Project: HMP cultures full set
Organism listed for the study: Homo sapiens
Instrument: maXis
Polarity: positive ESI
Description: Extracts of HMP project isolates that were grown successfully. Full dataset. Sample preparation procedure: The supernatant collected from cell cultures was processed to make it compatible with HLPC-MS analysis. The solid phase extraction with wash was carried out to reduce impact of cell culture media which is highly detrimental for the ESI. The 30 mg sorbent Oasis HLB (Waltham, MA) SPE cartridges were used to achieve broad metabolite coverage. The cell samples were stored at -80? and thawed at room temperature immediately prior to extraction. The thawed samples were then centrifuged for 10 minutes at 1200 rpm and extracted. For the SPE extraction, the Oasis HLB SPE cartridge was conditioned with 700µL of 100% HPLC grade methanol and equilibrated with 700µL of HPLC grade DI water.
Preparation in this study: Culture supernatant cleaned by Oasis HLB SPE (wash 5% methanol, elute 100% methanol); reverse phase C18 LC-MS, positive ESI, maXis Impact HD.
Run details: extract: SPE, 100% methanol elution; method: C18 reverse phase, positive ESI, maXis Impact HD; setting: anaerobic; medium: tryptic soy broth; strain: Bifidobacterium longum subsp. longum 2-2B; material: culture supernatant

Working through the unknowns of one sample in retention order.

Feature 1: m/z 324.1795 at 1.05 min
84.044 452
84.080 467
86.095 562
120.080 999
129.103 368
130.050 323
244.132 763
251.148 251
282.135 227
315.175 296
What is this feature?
Ion formula probably C17H26NO5+. (p = 0.58).
Fragment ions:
- 84.044 C4H6NO+
- 84.080 C5H10N+
- 86.095 C5H12N+
- 120.080 C8H10N+
- 130.050 C5H8NO3+
- 244.132 C15H18NO2+ (C2H8O3 lost)
- 282.135 C14H20NO5+ (C3H6 lost)

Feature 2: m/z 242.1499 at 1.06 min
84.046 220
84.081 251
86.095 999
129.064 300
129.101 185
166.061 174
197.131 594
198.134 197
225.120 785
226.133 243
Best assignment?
Ion formula C11H20N3O3+; adduct and structure open. A better scan would help confirm this.

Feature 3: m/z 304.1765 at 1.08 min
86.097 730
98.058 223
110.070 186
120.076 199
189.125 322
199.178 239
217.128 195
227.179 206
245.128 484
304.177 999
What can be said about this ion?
C15H22N5O2+; most likely C15H21N5O2 as [M+H]+. No structure assigned. (p = 0.74).
Fragment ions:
- 86.097 C5H12N+
- 110.070 C5H8N3+
- 120.076 C3H10N3O2+
- 189.125 C11H15N3+•
- 245.128 C14H17N2O2+ (CH5N3 lost)
- 304.177 precursor
Candidates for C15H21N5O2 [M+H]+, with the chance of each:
- N=C(N)NCCCC1NC(=O)C(Cc2ccccc2)NC1=O (41%)
- other (59%)

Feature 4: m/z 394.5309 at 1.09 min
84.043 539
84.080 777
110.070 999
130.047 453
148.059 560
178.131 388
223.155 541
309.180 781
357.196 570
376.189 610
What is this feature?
Small ions: 84.080 C5H10N+. Commonly read as 84.080 (lysine or pipecolate immonium), though other structures fit. No formula scored well. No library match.

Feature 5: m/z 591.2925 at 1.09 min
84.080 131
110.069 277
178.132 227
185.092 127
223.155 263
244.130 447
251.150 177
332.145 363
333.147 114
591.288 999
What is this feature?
Small ions: 84.080 C5H10N+. Commonly read as 84.080 (lysine or pipecolate immonium), though other structures fit. No formula scored well. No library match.

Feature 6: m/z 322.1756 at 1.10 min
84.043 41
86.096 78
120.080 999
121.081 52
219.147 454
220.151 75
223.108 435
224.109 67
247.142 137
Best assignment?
Likely Val-Phe-Gly, CC(C)C(N)C(=O)NC(Cc1ccccc1)C(=O)NCC(=O)O or a close isomer (C16H23N3O4, [M+H]+). (p = 0.77).
Fragment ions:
- 86.096 C5H12N+
- 120.080 C8H10N+
- 219.147 C13H19N2O+
- 223.108 C11H15N2O3+ (C5H9NO lost)
- 247.142 C14H19N2O2+ (C2H5NO2 lost)
Candidates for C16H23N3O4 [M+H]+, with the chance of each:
- Val-Phe-Gly, CC(C)C(N)C(=O)NC(Cc1ccccc1)C(=O)NCC(=O)O (77%)
- other (23%)

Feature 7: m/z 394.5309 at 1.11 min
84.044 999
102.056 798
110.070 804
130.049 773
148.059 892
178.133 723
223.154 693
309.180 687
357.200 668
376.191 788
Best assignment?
Small ions: 130.049 C5H8NO3+, 84.044 C4H6NO+. Commonly read as 84.044 (glutamate or glutamine fragment), though other structures fit. No formula scored well. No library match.

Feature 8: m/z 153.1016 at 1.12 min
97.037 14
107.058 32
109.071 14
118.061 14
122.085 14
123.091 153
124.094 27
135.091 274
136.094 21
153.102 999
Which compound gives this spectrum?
C8H13N2O+; most likely C8H12N2O as [M+H]+. No structure assigned. A better scan would help confirm this. (p = 0.79).
Fragment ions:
- 123.091 C7H11N2+ (CH2O lost)
- 135.091 C8H11N2+ (H2O lost)
- 153.102 precursor

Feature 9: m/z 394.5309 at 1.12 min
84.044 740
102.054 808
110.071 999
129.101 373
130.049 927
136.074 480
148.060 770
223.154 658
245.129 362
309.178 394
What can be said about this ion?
Small ions: 130.049 C5H8NO3+, 102.054 C4H8NO2+, 84.044 C4H6NO+. Commonly read as 84.044 (glutamate or glutamine fragment), though other structures fit. No formula scored well. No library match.

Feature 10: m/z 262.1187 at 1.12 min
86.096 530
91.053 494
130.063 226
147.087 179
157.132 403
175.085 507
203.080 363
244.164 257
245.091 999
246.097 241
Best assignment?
C13H16N3O3+; most likely C13H15N3O3 as [M+H]+. No structure assigned. (p = 0.80).
Fragment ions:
- 86.096 C5H12N+
- 91.053 C7H7+
- 175.085 C10H11N2O+ (C3H5NO2 lost)
- 203.080 C11H11N2O2+ (C2H5NO lost)
- 245.091 C13H13N2O3+ (NH3 lost)
Candidates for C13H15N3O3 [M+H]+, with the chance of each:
- 2-[(2S,5S)-5-benzyl-3,6-dioxopiperazin-2-yl]acetamide, NC(=O)CC1NC(=O)C(Cc2ccccc2)NC1=O (in silico) (21%)
- other (79%)

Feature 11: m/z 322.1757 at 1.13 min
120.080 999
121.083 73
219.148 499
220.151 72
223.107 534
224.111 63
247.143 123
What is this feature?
Likely Val-Phe-Gly, CC(C)C(N)C(=O)NC(Cc1ccccc1)C(=O)NCC(=O)O or a close isomer (C16H23N3O4, [M+H]+). (p = 0.79).
Fragment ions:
- 120.080 C8H10N+
- 219.148 C13H19N2O+
- 223.107 C11H15N2O3+ (C5H9NO lost)
- 247.143 C14H19N2O2+ (C2H5NO2 lost)
Candidates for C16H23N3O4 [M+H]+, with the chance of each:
- Val-Phe-Gly, CC(C)C(N)C(=O)NC(Cc1ccccc1)C(=O)NCC(=O)O (79%)
- other (21%)

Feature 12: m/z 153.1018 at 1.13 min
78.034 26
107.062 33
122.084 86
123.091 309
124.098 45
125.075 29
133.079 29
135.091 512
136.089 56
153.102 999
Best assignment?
C8H13N2O+; most likely C8H12N2O as [M+H]+. No structure assigned. A better scan would help confirm this. (p = 0.87).
Fragment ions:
- 78.034 C5H4N+ (C3H9NO lost)
- 122.084 C7H10N2+•
- 123.091 C7H11N2+ (CH2O lost)
- 135.091 C8H11N2+ (H2O lost)
- 153.102 precursor
Candidates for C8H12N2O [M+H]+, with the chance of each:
- 2-(3,6-dimethylpyrazin-2-yl)ethanol, Cc1cnc(C)c(CCO)n1 (13%)
- CCc1cncc(CCO)n1 (in silico) (3%)
- Cc1cnc(CCO)c(C)n1 (in silico) (3%)
- CCc1cnc(CCO)cn1 (in silico) (3%)
- other (78%)

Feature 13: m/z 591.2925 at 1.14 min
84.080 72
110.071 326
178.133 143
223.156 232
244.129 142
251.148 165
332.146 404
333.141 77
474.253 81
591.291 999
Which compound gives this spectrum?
Small ions: 84.080 C5H10N+. Commonly read as 84.080 (lysine or pipecolate immonium), though other structures fit. No formula scored well. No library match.

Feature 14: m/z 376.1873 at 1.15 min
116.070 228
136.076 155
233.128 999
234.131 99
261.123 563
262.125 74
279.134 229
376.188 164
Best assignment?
Likely Pro-Tyr-Pro, O=C(NC(Cc1ccc(O)cc1)C(=O)N1CCCC1C(=O)O)C1CCCN1 or a close isomer (C19H25N3O5, [M+H]+). (p = 0.74).
Fragment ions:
- 116.070 C5H10NO2+
- 136.076 C8H10NO+
- 233.128 C13H17N2O2+
- 261.123 C14H17N2O3+
- 279.134 C14H19N2O4+ (C5H7NO lost)
- 376.188 precursor
Candidates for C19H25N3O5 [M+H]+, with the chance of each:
- Pro-Tyr-Pro, O=C(NC(Cc1ccc(O)cc1)C(=O)N1CCCC1C(=O)O)C1CCCN1 (74%)
- other (26%)

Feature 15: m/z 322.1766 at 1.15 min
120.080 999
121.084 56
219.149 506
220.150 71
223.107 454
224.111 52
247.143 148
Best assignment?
Likely Val-Phe-Gly, CC(C)C(N)C(=O)NC(Cc1ccccc1)C(=O)NCC(=O)O or a close isomer (C16H23N3O4, [M+H]+). (p = 0.79).
Fragment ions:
- 120.080 C8H10N+
- 219.149 C13H19N2O+
- 223.107 C11H15N2O3+ (C5H9NO lost)
- 247.143 C14H19N2O2+ (C2H5NO2 lost)
Candidates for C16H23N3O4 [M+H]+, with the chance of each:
- Val-Phe-Gly, CC(C)C(N)C(=O)NC(Cc1ccccc1)C(=O)NCC(=O)O (79%)
- other (21%)
